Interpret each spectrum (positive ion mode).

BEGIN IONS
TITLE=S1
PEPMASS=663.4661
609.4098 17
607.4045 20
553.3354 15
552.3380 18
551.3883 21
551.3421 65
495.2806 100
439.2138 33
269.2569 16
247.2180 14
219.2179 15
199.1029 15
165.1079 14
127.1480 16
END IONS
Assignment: Neutral losses: C4H8 to 607.4045. Small ions: 127.1480 C9H19+. Observed at 14.6 min.

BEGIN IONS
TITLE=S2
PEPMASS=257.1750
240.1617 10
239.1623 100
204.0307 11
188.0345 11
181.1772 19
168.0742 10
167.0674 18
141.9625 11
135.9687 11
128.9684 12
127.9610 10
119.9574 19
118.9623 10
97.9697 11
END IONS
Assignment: Tentative formulas, best first: C14H25O4+ (score 0.32, explains 13%). Observed at 15.2 min.

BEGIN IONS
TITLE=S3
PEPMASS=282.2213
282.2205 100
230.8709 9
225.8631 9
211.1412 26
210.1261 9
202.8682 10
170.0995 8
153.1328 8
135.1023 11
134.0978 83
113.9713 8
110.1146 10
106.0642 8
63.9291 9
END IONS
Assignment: Ion formula probably C20H28N+. This scan alone may not settle the call. Observed at 11.8 min.

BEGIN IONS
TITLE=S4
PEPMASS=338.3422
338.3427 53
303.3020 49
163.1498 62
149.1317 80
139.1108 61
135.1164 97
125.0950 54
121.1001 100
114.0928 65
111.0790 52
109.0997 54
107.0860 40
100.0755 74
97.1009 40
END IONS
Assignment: C22H44NO+; most likely C22H43NO as [M+H]+. No structure assigned. Class: Fatty Acyls. Confidence 0.95. Observed at 12.6 min.

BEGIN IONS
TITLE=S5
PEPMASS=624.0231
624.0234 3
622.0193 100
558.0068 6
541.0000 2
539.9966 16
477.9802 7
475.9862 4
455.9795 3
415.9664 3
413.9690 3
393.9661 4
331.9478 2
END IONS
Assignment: Likely inorganic or metal-containing ion. This scan alone may not settle the call. Confidence 0.72. Observed at 13.0 min.

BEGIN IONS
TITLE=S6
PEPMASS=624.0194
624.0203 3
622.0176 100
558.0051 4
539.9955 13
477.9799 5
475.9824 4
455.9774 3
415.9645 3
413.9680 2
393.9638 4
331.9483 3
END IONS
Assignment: Likely inorganic or metal-containing ion. Confidence 0.80. Observed at 13.5 min.

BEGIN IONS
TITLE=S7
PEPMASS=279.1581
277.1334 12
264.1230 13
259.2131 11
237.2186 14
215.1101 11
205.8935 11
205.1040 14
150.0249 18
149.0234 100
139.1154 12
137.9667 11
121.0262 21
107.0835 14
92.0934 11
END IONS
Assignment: Composition C16H23O4+; not identified further. Much of the strong signal is not assigned to this ion. Observed at 13.1 min.

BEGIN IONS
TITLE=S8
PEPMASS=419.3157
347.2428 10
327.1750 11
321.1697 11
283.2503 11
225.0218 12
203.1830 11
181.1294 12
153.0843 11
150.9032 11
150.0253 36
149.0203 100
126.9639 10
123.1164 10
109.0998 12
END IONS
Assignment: Peaks explained: 123.1164 C9H15+, 109.0998 C8H13+. Ion formula probably C26H43O4+. Much of the strong signal is not assigned to this ion. Observed at 13.5 min.

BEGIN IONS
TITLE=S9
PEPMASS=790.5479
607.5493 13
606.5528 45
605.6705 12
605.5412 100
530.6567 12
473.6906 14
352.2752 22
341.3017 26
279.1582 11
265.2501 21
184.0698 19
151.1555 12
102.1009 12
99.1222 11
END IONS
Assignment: Small ions: 102.1009 C4H12N3+. Observed at 13.4 min.

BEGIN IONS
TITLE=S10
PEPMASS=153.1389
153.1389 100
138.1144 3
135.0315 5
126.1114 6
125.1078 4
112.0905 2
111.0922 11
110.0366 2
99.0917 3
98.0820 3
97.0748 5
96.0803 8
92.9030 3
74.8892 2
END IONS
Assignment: Neutral losses: C2H4 to 125.1078, C3H6 to 111.0922. Peaks explained: 125.1078 C7H13N2+, 111.0922 C6H11N2+, 99.0917 C5H11N2+, 97.0748 C5H9N2+, 96.0803 C6H10N+. Ion formula probably C9H17N2+. Observed at 16.2 min.

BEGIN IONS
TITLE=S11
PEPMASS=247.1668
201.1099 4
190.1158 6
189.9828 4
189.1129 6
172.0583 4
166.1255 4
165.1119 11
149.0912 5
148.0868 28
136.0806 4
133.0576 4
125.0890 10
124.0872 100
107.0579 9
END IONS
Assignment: Ion formula probably C16H23O2+. This scan alone may not settle the call. Confidence 0.81. Observed at 16.3 min.

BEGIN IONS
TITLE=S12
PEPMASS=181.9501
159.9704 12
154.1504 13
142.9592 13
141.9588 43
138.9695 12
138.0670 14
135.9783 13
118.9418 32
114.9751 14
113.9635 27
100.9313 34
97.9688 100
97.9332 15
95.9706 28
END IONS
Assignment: Likely inorganic or metal-containing ion. This scan alone may not settle the call. Confidence 0.78. Observed at 16.5 min.

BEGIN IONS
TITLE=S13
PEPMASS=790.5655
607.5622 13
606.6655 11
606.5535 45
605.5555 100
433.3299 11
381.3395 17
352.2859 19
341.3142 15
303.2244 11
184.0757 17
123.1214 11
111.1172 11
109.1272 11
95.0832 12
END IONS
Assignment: Ion formula probably C46H81NO7P+. This scan alone may not settle the call. Confidence 0.51. Observed at 12.8 min.

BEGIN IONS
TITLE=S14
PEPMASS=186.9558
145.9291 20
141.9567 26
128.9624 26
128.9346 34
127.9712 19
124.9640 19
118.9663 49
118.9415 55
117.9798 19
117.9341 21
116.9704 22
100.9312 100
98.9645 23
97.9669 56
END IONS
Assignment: Likely inorganic or metal-containing ion. This scan alone may not settle the call. Confidence 0.78. Observed at 16.7 min.

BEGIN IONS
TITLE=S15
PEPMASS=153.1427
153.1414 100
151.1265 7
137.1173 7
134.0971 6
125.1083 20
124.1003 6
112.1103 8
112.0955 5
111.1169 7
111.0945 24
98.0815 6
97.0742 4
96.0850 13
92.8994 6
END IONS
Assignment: No annotation. Observed at 15.4 min.

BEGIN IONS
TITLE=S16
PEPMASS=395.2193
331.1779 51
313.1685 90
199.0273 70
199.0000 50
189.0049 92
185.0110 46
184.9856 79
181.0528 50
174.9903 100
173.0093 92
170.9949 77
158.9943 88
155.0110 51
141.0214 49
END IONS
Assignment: Likely metal adduct ion. This scan alone may not settle the call. Confidence 0.53. Observed at 11.6 min.

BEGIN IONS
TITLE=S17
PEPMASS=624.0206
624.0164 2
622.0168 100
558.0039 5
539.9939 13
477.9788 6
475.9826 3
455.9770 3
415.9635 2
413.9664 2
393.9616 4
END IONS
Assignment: Likely inorganic or metal-containing ion. This scan alone may not settle the call. Confidence 0.78. Observed at 14.0 min.

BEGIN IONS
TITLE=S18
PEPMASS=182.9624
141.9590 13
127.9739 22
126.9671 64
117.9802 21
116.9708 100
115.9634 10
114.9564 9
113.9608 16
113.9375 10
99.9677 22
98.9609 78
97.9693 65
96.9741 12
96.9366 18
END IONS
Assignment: Likely inorganic or metal-containing ion. Confidence 0.80. Observed at 16.3 min.

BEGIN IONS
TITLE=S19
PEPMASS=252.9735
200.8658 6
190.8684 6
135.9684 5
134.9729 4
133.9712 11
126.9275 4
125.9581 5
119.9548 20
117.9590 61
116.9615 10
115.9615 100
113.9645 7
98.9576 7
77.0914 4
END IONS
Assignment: Likely inorganic or metal-containing ion. Confidence 0.80. Observed at 16.3 min.

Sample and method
MS platform: maXis
Method: aqueous extract, maXis
Run type: blank
Study: Human dataset
Accession: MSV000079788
